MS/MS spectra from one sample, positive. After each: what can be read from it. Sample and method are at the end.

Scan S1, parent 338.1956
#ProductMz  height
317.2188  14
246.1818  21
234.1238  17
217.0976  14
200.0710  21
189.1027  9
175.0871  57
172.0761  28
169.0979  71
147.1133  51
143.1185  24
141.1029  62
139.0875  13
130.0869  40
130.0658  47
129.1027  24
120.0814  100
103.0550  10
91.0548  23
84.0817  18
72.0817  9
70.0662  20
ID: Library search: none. Formula: undetermined. Fragments with one fitting formula: 147.1133 C6H15N2O2+, 139.0875 C7H11N2O+, 130.0658 C9H8N+, 120.0814 C8H10N+, 103.0550 C8H7+, 91.0548 C7H7+, 84.0817 C5H10N+, 72.0817 C4H10N+, 70.0662 C4H8N+. Retention time: 174 s.

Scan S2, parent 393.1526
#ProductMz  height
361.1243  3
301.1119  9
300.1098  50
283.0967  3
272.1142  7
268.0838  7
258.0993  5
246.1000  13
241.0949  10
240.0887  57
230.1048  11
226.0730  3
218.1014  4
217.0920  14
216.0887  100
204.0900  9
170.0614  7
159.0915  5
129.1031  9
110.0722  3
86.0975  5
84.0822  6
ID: Tentatively COC(=O)NC(C(=O)OC)C(O)Cc1c(C)nc2n(C)c3nc[nH]c3c(=O)n12 (C16H20N6O6, [M+H]+). Retention time: 181 s.
Structure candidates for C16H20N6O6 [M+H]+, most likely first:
- COC(=O)NC(C(=O)OC)C(O)Cc1c(C)nc2n(C)c3nc[nH]c3c(=O)n12 64%
- COC(=O)NC(CC(O)c1c(C)nc2n(C)c3nc[nH]c3c(=O)n12)C(=O)OC (in silico) 3%
- none of these 33%
Peaks:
- 300.1098 C14H14N5O3+
- 246.1000 C11H12N5O2+
- 230.1048 C11H12N5O+
- 170.0614 C11H8NO+
- 159.0915 C10H11N2+
- 129.1031 C6H13N2O+
- 86.0975 C5H12N+

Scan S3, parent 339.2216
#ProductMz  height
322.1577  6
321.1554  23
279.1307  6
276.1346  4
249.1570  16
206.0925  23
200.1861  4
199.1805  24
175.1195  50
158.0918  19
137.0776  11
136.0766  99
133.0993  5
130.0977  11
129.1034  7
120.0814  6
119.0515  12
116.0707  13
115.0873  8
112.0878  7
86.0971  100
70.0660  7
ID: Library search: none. Formula: undetermined. Fragments with one fitting formula: 136.0766 C8H10NO+, 130.0977 C5H12N3O+, 129.1034 C6H13N2O+, 120.0814 C8H10N+, 116.0707 C5H10NO2+, 115.0873 C5H11N2O+, 86.0971 C5H12N+, 70.0660 C4H8N+. Retention time: 195 s.

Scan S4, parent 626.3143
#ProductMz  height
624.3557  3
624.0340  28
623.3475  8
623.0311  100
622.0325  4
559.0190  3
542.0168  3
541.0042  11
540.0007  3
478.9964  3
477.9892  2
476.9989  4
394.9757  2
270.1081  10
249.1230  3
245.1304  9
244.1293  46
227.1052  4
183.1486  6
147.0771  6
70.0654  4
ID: Best ion formula, uncertain: C27H44N7O10+. Much of the strong signal is not assigned to this ion. Retention time: 173 s.

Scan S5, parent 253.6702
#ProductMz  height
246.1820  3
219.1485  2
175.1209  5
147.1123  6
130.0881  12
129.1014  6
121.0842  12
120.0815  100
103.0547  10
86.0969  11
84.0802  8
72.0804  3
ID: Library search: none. Formula: undetermined. Retention time: 173 s.

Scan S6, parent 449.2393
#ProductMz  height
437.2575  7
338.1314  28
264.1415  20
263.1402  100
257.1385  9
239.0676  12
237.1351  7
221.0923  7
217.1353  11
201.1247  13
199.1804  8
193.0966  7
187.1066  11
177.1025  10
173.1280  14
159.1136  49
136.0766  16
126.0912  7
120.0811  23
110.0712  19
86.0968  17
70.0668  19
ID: Likely formula C22H32N4O6 ([M+H]+, ion C22H33N4O6+). Retention time: 200 s.
Structure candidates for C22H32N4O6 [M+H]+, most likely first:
- CC(C)C(NC(=O)C(N)CO)C(=O)N1CCCC1C(=O)NC(Cc1ccccc1)C(=O)O (in silico) 22%
- none of these 78%
Peaks:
- 263.1402 C14H19N2O3+
- 257.1385 C13H21O5+
- 239.0676 C10H11N2O5+
- 221.0923 C11H13N2O3+
- 217.1353 C13H17N2O+
- 201.1247 C9H17N2O3+
- 199.1804 C11H23N2O+
- 177.1025 C10H13N2O+
- 173.1280 C8H17N2O2+
- 159.1136 C7H15N2O2+
- 136.0766 C8H10NO+
- 126.0912 C7H12NO+
- 120.0811 C8H10N+
- 110.0712 C5H8N3+
- 86.0968 C5H12N+

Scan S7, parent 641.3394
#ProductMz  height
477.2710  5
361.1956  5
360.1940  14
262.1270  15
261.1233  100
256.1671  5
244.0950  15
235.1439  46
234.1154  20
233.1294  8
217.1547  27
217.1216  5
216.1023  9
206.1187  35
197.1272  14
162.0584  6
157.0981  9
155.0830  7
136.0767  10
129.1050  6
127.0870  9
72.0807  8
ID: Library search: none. Formula: undetermined. Fragments with one fitting formula: 136.0767 C8H10NO+, 72.0807 C4H10N+. Retention time: 181 s.

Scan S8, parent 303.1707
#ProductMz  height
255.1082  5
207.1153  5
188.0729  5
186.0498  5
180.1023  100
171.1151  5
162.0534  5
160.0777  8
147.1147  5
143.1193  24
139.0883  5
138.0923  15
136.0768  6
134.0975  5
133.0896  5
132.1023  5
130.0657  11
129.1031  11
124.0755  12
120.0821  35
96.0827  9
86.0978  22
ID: Best ion formula, uncertain: C17H23N2O3+. This spectrum alone may not be enough to confirm it. Retention time: 191 s.
Structure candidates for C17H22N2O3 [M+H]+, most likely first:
- CCC1=C(C)C(=O)NC1=Cc1[nH]c(C)c(CCC(=O)O)c1C 11%
- none of these 89%
Peaks:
- 180.1023 C10H14NO2+
- 143.1193 C7H15N2O+
- 138.0923 C8H12NO+
- 136.0768 C8H10NO+
- 134.0975 C9H12N+
- 132.1023 C6H14NO2+
- 130.0657 C9H8N+
- 129.1031 C6H13N2O+
- 124.0755 C7H10NO+
- 120.0821 C8H10N+

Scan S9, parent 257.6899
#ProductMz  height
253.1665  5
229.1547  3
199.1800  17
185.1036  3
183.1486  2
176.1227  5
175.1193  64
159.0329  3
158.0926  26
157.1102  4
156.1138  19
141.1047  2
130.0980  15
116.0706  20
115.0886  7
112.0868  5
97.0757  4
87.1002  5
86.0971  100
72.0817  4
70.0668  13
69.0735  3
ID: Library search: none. Formula: undetermined. Retention time: 179 s.

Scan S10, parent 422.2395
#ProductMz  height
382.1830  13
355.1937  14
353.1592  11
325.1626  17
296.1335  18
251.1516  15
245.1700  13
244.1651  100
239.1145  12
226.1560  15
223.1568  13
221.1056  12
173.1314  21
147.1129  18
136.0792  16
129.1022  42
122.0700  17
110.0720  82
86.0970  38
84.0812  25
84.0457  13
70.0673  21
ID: Best ion formula, uncertain: C20H32N5O5+. This ion alone may not settle the call. Retention time: 183 s.
Peaks:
- 325.1626 C15H23N3O5+•
- 251.1516 C12H19N4O2+
- 244.1651 C11H22N3O3+
- 239.1145 C10H15N4O3+
- 226.1560 C11H20N3O2+
- 223.1568 C11H19N4O+
- 221.1056 C12H15NO3+•
- 147.1129 C6H15N2O2+
- 129.1022 C6H13N2O+
- 110.0720 C5H8N3+
- 86.0970 C5H12N+
- 84.0812 C5H10N+
- 84.0457 C4H6NO+

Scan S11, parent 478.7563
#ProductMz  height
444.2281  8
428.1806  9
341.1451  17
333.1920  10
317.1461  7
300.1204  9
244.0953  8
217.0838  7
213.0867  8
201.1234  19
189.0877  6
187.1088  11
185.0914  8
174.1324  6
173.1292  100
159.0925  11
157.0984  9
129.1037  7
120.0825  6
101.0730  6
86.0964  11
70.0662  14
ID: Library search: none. Formula: undetermined. Fragments with one fitting formula: 159.0925 C10H11N2+, 129.1037 C6H13N2O+, 86.0964 C5H12N+, 70.0662 C4H8N+. Retention time: 186 s.

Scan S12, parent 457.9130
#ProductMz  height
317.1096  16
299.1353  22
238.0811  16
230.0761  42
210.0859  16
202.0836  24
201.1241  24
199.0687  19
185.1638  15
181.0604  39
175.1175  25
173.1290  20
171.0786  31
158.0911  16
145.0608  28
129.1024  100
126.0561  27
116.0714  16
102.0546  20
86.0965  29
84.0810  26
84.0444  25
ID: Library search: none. Formula: undetermined. Fragments with one fitting formula: 145.0608 C5H9N2O3+, 126.0561 C6H8NO2+, 116.0714 C5H10NO2+, 102.0546 C4H8NO2+, 86.0965 C5H12N+, 84.0810 C5H10N+, 84.0444 C4H6NO+. Retention time: 176 s.

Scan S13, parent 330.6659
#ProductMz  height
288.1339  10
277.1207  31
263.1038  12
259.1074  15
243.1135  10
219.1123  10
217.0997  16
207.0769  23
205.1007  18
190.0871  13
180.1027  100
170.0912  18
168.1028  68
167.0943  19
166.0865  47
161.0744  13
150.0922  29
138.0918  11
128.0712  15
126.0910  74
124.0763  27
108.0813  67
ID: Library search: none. Formula: undetermined. Fragments with one fitting formula: 108.0813 C7H10N+. Retention time: 200 s.

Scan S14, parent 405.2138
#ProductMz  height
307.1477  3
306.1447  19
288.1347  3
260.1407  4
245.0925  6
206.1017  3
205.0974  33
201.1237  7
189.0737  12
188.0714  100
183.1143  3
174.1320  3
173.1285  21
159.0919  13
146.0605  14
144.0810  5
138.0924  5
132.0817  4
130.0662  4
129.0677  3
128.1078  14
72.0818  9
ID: [M+H]+ of C20H28N4O5; probably CC(C)C(N)C(=O)NC(C(=O)NC(Cc1c[nH]c2ccccc12)C(=O)O)C(C)O or a near isomer. Retention time: 192 s.
Structure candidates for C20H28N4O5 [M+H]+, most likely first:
- CC(C)C(N)C(=O)NC(C(=O)NC(Cc1c[nH]c2ccccc12)C(=O)O)C(C)O 73%
- none of these 27%
Peaks:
- 306.1447 C15H20N3O4+
- 260.1407 C14H18N3O2+
- 245.0925 C13H13N2O3+
- 205.0974 C11H13N2O2+
- 201.1237 C9H17N2O3+
- 188.0714 C11H10NO2+
- 173.1285 C8H17N2O2+
- 159.0919 C10H11N2+
- 146.0605 C9H8NO+
- 144.0810 C10H10N+
- 138.0924 C8H12NO+
- 132.0817 C9H10N+
- 128.1078 C7H14NO+
- 72.0818 C4H10N+

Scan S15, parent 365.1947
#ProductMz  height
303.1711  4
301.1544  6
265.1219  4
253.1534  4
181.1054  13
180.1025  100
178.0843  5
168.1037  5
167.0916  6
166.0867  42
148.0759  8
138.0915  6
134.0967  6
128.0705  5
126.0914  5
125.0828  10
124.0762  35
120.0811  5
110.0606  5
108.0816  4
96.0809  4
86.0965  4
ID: Best ion formula, uncertain: C15H29N2O8+. This spectrum alone may not be enough to confirm it. Retention time: 189 s.
Peaks:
- 180.1025 C10H14NO2+
- 166.0867 C9H12NO2+
- 148.0759 C9H10NO+
- 138.0915 C8H12NO+
- 134.0967 C9H12N+
- 128.0705 C6H10NO2+
- 126.0914 C7H12NO+
- 124.0762 C7H10NO+
- 120.0811 C8H10N+
- 110.0606 C6H8NO+
- 108.0816 C7H10N+

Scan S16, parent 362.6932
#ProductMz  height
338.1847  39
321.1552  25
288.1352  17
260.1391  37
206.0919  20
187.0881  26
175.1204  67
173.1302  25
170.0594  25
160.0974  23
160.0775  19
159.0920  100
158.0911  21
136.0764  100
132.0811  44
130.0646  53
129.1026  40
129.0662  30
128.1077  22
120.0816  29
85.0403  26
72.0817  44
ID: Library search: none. Formula: undetermined. Fragments with one fitting formula: 159.0920 C10H11N2+, 132.0811 C9H10N+, 129.0662 C5H9N2O2+, 128.1077 C7H14NO+, 120.0816 C8H10N+, 85.0403 C3H5N2O+, 72.0817 C4H10N+. Retention time: 184 s.

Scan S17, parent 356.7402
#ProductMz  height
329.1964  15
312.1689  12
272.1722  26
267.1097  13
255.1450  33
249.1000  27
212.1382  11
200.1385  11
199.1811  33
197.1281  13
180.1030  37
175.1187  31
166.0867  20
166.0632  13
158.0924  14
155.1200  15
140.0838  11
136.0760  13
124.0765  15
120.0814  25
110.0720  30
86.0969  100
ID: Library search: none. Formula: undetermined. Fragments with one fitting formula: 124.0765 C7H10NO+, 120.0814 C8H10N+, 86.0969 C5H12N+. Retention time: 190 s.

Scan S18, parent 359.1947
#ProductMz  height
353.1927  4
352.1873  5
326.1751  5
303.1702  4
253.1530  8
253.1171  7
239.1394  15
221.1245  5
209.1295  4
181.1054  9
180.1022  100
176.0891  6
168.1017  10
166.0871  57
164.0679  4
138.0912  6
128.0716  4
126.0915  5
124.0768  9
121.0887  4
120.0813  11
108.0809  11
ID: Possibly a dimer of the ion at 180.1022. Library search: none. Formula: undetermined. Fragments with one fitting formula: 124.0768 C7H10NO+, 120.0813 C8H10N+, 108.0809 C7H10N+. Retention time: 187 s.

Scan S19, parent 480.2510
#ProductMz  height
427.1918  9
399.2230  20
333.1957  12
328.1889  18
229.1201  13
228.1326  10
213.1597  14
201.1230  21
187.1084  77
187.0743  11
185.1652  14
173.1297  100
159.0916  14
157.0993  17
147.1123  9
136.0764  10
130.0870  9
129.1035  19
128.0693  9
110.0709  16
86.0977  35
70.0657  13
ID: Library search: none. Formula: undetermined. Fragments with one fitting formula: 159.0916 C10H11N2+, 147.1123 C6H15N2O2+, 136.0764 C8H10NO+, 130.0870 C6H12NO2+, 129.1035 C6H13N2O+, 110.0709 C5H8N3+, 86.0977 C5H12N+, 70.0657 C4H8N+. Retention time: 184 s.

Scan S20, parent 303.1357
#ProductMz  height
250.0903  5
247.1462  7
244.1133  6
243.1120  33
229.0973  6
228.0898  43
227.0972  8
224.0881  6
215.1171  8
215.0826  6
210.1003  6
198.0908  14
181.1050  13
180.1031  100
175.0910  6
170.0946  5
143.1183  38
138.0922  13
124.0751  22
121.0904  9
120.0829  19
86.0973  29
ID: Best ion formula, uncertain: C16H19N2O4+. Retention time: 196 s.
Peaks:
- 247.1462 C14H19N2O2+
- 229.0973 C13H13N2O2+
- 228.0898 C13H12N2O2+•
- 215.0826 C12H11N2O2+
- 198.0908 C13H12NO+
- 180.1031 C10H14NO2+
- 138.0922 C8H12NO+
- 124.0751 C7H10NO+
- 86.0973 C5H12N+

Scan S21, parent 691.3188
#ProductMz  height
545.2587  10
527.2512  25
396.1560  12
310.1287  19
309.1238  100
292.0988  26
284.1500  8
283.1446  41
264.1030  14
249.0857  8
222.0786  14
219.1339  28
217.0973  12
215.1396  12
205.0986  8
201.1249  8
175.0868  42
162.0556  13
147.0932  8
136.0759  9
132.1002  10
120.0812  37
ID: Best ion formula, uncertain: C33H47N4O12+. Retention time: 198 s.
Peaks:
- 545.2587 C26H41O12+
- 396.1560 C21H22N3O5+
- 309.1238 C18H17N2O3+
- 283.1446 C17H19N2O2+
- 264.1030 C17H14NO2+
- 222.0786 C14H10N2O+•
- 219.1339 C9H19N2O4+
- 217.0973 C12H13N2O2+
- 215.1396 C10H19N2O3+
- 205.0986 C11H13N2O2+
- 201.1249 C9H17N2O3+
- 175.0868 C10H11N2O+
- 162.0556 C9H8NO2+
- 147.0932 C9H11N2+
- 136.0759 C8H10NO+
- 120.0812 C8H10N+

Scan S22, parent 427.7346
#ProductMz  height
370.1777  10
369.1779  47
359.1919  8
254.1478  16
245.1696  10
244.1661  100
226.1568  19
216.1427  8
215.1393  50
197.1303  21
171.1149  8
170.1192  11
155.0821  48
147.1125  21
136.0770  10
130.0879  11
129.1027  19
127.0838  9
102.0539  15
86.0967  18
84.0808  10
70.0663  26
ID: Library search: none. Formula: undetermined. Fragments with one fitting formula: 170.1192 C9H16NO2+, 147.1125 C6H15N2O2+, 136.0770 C8H10NO+, 86.0967 C5H12N+, 84.0808 C5H10N+, 70.0663 C4H8N+. Retention time: 178 s.

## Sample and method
Sample origin: Acinonyx jubatus
MS platform: maXis
Time: day 20 of diet change
Health: healthy
Material: feces
Project: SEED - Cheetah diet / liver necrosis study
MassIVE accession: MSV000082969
